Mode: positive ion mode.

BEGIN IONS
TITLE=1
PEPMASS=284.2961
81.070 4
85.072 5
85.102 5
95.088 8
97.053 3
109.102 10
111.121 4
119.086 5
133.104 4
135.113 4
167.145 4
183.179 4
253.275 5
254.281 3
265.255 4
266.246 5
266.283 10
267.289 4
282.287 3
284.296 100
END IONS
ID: Likely formula C18H37NO ([M+H]+, ion C18H38NO+). Observed at 5.4 min.

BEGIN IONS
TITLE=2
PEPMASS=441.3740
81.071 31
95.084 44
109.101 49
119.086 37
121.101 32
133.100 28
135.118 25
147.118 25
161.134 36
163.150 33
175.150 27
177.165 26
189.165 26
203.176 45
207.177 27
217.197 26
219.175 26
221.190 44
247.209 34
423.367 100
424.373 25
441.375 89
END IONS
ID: Composition C30H49O2+; not identified further. This scan alone may not settle the call. Observed at 5.4 min.

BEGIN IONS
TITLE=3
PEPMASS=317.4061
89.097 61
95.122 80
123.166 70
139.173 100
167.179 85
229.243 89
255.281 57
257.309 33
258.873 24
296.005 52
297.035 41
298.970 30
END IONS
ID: Fragments with one fitting formula: 89.097 C5H13O+. Formula: undetermined. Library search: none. Observed at 5.6 min.

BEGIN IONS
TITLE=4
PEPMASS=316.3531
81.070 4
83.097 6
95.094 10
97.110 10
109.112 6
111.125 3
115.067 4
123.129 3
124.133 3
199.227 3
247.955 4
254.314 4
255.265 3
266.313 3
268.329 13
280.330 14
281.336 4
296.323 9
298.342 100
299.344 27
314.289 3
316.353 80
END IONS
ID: Mass differences fit H2O to 298.342, 2 H2O to 280.330. Formula: undetermined. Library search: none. Observed at 5.8 min.

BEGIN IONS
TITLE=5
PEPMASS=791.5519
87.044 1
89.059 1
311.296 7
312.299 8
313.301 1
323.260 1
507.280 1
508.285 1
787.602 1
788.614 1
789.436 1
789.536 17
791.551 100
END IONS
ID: Best ion formula, uncertain: C40H80NaO13+. This ion alone may not settle the call. Observed at 6.3 min.

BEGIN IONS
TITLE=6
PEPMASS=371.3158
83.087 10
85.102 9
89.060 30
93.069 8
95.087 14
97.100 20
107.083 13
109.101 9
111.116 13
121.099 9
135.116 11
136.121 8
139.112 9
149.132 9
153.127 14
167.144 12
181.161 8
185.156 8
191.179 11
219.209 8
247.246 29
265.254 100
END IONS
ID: Fragments with one fitting formula: 149.132 C11H17+, 139.112 C9H15O+, 135.116 C10H15+, 111.116 C8H15+, 109.101 C8H13+, 93.069 C7H9+, 89.060 C4H9O2+. Formula: undetermined. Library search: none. Observed at 6.6 min.

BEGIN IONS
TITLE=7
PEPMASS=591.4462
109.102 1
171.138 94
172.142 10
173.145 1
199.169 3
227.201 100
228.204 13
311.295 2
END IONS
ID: Likely CCCCCCCCCCCC(=O)OCCOCCOCCOCCOCCOCCOC(=O)CCCCCCC or a close isomer (C32H62O9, [M+H]+). Observed at 6.7 min.
Peak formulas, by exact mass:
227.201 C14H27O2+
171.138 C10H19O2+
Possible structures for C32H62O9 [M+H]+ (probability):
CCCCCCCCCCCC(=O)OCCOCCOCCOCCOCCOCCOC(=O)CCCCCCC (0.73)
CCCCCCCCCCCC(=O)OCCOCCOCCOCCOCCOCCOC(=O)C(CC)CCCC (0.03)
something else (0.24)

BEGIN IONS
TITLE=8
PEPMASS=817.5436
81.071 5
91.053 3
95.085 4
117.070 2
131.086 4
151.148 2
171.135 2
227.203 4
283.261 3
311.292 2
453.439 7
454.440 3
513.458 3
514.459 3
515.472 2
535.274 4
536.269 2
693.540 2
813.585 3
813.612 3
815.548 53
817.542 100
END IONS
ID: Best ion formula, uncertain: C42H82KO12+. This ion alone may not settle the call. Observed at 7.4 min.

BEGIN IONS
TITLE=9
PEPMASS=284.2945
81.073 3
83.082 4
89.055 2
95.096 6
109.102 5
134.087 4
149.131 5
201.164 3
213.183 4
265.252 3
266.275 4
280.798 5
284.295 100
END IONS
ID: Best ion formula, uncertain: C18H38NO+. Observed at 7.7 min.

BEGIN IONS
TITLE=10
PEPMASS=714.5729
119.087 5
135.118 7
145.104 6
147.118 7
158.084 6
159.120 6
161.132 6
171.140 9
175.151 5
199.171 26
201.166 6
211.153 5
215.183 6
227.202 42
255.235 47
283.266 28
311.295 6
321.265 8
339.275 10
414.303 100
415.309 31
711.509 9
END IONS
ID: Best ion formula, uncertain: C44H76NO6+. This scan alone may not settle the call. Observed at 8.1 min.

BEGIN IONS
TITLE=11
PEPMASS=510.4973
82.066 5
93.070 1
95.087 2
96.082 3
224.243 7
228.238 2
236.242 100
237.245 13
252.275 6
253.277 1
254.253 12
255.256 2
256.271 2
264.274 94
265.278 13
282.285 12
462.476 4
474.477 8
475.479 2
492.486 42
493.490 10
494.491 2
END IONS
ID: Mass differences fit H2O to 492.486. Fragments with one fitting formula: 82.066 C5H8N+. Formula: undetermined. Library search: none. Observed at 8.2 min.

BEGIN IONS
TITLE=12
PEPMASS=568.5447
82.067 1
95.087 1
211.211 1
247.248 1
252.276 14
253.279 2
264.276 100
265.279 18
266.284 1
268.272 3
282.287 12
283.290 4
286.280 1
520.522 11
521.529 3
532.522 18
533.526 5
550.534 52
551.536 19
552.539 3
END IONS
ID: Mass differences fit H2O to 550.534, 2 H2O to 532.522. Formula: undetermined. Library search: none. Observed at 8.3 min.

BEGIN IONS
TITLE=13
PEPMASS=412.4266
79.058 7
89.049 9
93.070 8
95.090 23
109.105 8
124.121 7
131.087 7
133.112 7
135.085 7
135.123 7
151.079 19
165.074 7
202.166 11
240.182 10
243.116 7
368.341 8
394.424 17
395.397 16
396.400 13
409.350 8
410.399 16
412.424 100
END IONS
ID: Mass differences fit NH3 to 395.397. Fragments with one fitting formula: 93.070 C7H9+. Formula: undetermined. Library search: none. Observed at 8.3 min.

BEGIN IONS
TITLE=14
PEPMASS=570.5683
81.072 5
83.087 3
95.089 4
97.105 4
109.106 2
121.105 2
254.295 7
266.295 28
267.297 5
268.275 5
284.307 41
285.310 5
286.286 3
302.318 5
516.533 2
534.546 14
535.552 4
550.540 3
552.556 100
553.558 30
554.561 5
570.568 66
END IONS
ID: Mass differences fit H2O to 552.556, 2 H2O to 534.546. Formula: undetermined. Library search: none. Observed at 8.4 min.

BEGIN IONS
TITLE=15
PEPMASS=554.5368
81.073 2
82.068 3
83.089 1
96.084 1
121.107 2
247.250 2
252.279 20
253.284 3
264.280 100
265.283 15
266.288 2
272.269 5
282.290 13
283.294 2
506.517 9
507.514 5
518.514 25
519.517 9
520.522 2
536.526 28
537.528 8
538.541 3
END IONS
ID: Mass differences fit H2O to 536.526, 2 H2O to 518.514. Formula: undetermined. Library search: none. Observed at 8.4 min.

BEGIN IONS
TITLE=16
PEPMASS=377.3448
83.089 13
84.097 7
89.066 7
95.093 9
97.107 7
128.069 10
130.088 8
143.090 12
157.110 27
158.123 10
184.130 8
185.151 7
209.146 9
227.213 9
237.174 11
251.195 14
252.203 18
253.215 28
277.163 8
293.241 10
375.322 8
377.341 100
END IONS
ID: Formula: undetermined. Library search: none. Observed at 8.7 min.

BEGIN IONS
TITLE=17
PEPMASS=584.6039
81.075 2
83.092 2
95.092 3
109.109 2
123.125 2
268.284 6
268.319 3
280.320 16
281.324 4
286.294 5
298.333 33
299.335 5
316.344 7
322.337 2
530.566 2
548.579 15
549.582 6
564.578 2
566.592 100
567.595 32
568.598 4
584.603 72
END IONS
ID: Mass differences fit H2O to 566.592, 2 H2O to 548.579. Formula: undetermined. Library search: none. Observed at 8.7 min.

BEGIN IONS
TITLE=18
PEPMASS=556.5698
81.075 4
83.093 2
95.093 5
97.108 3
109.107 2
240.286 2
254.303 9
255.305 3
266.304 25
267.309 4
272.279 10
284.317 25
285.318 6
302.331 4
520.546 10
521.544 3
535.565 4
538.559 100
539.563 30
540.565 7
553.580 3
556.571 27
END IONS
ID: Mass differences fit H2O to 538.559, 2 H2O to 520.546. Tentative formulas, best first: C35H74NO3+ (score 0.73, explains 34%). The first would be C35H73NO3 as [M+H]+. Under C35H74NO3+: fragment formulas: 538.559 C35H72NO2+, 520.546 C35H70NO+. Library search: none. Observed at 8.8 min.

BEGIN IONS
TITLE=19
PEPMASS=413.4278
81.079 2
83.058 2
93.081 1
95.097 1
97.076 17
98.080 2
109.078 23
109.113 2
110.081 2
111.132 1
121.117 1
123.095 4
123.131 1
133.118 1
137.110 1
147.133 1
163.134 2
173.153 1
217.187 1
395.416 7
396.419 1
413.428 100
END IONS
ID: Mass differences fit H2O to 395.416. Fragments with one fitting formula: 97.076 C5H9N2+. Formula: undetermined. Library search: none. Observed at 9.2 min.

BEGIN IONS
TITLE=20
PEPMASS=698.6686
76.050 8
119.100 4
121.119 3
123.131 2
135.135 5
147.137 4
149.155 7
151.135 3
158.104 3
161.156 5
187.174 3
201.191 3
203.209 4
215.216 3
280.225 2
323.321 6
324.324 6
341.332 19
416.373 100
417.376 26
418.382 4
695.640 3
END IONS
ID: Best ion formula, uncertain: C43H88NO5+. Observed at 9.4 min.
Peak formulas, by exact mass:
416.373 C24H50NO4+
324.324 C21H42NO+
147.137 C8H19O2+

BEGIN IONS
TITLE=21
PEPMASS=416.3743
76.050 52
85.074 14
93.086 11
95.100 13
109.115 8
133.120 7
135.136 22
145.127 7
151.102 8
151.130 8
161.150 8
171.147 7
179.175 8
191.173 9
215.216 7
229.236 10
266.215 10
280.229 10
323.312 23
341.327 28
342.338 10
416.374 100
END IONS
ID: Best ion formula, uncertain: C24H50NO4+. Observed at 9.4 min.

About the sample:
Organism: Homo sapiens
MS platform: maXis
Run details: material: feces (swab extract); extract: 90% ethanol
Study: AMG 500 09202016
Tags: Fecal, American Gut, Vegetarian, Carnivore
